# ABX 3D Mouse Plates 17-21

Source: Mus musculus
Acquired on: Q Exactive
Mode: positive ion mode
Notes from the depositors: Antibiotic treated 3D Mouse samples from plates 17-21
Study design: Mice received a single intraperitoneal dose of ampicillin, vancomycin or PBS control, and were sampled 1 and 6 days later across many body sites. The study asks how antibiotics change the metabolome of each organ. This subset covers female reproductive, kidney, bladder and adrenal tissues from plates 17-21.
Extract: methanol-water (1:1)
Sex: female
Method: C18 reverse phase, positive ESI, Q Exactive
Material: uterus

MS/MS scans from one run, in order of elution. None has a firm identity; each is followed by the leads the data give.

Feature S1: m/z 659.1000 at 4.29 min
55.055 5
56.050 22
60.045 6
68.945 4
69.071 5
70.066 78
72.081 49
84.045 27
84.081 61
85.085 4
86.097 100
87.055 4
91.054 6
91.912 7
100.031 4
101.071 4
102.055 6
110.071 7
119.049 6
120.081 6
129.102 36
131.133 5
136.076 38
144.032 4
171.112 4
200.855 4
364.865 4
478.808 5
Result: Low-mass fragments fit 136.076 C8H10NO+, 129.102 C6H13N2O+, 120.081 C8H10N+, 110.071 C5H8N3+, 102.055 C4H8NO2+, 91.054 C7H7+, 86.097 C5H12N+, 84.081 C5H10N+, 84.045 C4H6NO+, 72.081 C4H10N+, 70.066 C4H8N+, 60.045 C2H6NO+, 56.050 C3H6N+. Formula candidates: C28H23N2O17+ (86% of fragment height). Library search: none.

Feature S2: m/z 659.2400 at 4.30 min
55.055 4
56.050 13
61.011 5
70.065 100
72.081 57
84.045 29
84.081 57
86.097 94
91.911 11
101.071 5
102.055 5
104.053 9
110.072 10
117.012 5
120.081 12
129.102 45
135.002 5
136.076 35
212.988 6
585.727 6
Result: Low-mass fragments fit 136.076 C8H10NO+, 129.102 C6H13N2O+, 120.081 C8H10N+, 110.072 C5H8N3+, 101.071 C4H9N2O+, 86.097 C5H12N+, 84.081 C5H10N+, 84.045 C4H6NO+, 72.081 C4H10N+, 70.065 C4H8N+, 56.050 C3H6N+. No formula scored well. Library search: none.

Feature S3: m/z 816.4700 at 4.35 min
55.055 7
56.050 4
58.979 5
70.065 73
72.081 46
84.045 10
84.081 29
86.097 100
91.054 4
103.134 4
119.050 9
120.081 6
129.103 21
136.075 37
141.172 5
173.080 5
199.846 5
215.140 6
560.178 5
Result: Low-mass fragments fit 136.075 C8H10NO+, 129.103 C6H13N2O+, 120.081 C8H10N+, 86.097 C5H12N+, 84.081 C5H10N+, 84.045 C4H6NO+, 72.081 C4H10N+, 70.065 C4H8N+. No formula scored well. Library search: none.

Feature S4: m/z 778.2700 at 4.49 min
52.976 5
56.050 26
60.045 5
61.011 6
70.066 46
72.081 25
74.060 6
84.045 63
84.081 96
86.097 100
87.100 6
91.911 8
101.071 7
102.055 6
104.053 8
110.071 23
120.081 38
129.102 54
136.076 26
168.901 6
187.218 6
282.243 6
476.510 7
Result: Low-mass fragments fit 136.076 C8H10NO+, 129.102 C6H13N2O+, 120.081 C8H10N+, 110.071 C5H8N3+, 102.055 C4H8NO2+, 101.071 C4H9N2O+, 86.097 C5H12N+, 84.081 C5H10N+, 84.045 C4H6NO+, 74.060 C3H8NO+, 72.081 C4H10N+, 70.066 C4H8N+, 56.050 C3H6N+. No formula scored well. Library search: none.

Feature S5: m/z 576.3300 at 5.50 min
59.073 5
86.097 15 C5H12N+
95.027 7
102.988 7
104.107 56 C5H14NO+
184.074 100 C5H15NO4P+
222.091 6 C15H12NO+
296.360 6
344.680 6
Result: Likely formula C28H50NO9P ([M+H]+, ion C28H51NO9P+).

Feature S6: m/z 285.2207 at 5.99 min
60.045 7
61.012 4
61.094 4
74.878 4
81.070 6 C6H9+
81.077 4
83.085 5 C6H11+
95.086 7 C7H11+
109.102 6 C8H13+
116.972 8
129.070 39 C10H9+
130.908 4
131.086 20 C10H11+
145.101 11 C11H13+
157.101 9 C12H13+
171.116 10 C13H15+
173.096 4 C12H13O+
183.116 10
201.127 9 C14H17O+
232.919 5
233.901 16
238.881 6
241.195 5 C18H25+
261.893 16
267.210 9 C20H27+
285.221 100 precursor
Result: Tentative composition C20H29O+.

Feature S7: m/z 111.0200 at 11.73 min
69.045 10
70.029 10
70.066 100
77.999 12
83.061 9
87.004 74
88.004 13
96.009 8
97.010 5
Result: No formula scored well. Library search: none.
